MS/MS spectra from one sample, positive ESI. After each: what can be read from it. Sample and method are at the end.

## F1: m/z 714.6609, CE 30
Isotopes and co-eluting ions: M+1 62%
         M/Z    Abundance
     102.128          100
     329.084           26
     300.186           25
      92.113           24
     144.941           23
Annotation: Fragments with one fitting formula: 102.128 C6H16N+. Tentative formulas, best first: C43H88NO6+ 0.46. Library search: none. It comes off at 11.8 min.

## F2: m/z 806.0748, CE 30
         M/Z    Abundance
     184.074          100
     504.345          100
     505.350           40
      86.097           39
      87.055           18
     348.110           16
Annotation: Fragments with one fitting formula: 87.055 C3H7N2O+, 86.097 C5H12N+. Formula: undetermined. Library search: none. It comes off at 13.2 min.

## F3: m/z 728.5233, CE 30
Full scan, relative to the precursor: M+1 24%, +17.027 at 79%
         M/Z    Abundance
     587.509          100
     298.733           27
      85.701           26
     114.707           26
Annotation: Composition C40H75NO8P+; not identified further. This scan alone may not settle the call. It comes off at 12.2 min.

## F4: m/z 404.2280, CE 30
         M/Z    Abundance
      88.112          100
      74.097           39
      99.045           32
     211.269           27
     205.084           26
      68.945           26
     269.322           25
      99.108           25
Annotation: Fragments with one fitting formula: 88.112 C5H14N+, 74.097 C4H12N+. Formula: undetermined. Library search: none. The spectrum may be mixed. It comes off at 12.2 min.

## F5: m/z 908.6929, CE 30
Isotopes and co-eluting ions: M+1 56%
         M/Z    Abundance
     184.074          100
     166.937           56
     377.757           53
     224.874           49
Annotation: Tentative composition C52H96N2O8P+. What was isolated is the M+1 isotope of that ion. It comes off at 11.0 min.

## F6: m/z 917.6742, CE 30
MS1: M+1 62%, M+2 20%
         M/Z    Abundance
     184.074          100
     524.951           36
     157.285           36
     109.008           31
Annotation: Tentatively the lipid PE 48:8 (C53H90NO8P, [M+NH4]+). It comes off at 8.4 min.
Fragment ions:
184.074 C5H15NO4P+

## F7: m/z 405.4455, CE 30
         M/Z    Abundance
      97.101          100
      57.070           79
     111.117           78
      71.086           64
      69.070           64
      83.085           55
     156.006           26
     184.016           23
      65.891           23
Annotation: Tentative formulas, best first: C29H57+ 0.92. Under C29H57+: fragments: 111.117 C8H15+, 97.101 C7H13+, 83.085 C6H11+, 71.086 C5H11+, 69.070 C5H9+, 57.070 C4H9+. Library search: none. The spectrum may be mixed. It comes off at 11.8 min.

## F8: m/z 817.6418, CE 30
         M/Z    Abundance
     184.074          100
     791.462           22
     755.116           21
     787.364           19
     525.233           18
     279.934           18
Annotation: Tentative composition C45H90N2O8P+. It comes off at 13.2 min.
Fragment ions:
184.074 C5H15NO4P+

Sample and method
Mass spectrometer: Thermo Orbitrap ID-X Tribrid
Run type: pooled QC
Method: positive mode lipidomics, C18
Sample: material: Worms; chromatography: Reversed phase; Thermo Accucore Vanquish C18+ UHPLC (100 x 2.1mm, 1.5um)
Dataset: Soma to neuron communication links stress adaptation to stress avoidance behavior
